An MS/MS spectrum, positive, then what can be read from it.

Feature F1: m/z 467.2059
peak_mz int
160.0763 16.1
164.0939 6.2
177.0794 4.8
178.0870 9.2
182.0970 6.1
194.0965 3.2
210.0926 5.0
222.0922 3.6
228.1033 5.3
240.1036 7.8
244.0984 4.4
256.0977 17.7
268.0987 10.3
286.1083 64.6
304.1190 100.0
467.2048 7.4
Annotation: By mass alone: 164.0939 C7H10N5+. Formula candidates: C23H27N6O5+, score 0.23. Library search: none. RT 3.2 min.

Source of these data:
The study covers: Epicoccum, Bacillus
Mass spectrometer: Q Exactive
Study design: Crude extracts of fungal and bacterial strains isolated from citrus trees under high citrus greening (HLB) pressure were profiled by LC-MS. All strains inhibited Liberibacter crescens in vitro. The design has no replicated comparison groups.
Preparation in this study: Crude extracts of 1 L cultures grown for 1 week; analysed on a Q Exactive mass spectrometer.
Sample metadata: material: crude extract of culture; setting: light; time: 1 week
Title: Florida Citrus Strains crude extracts - 02212020
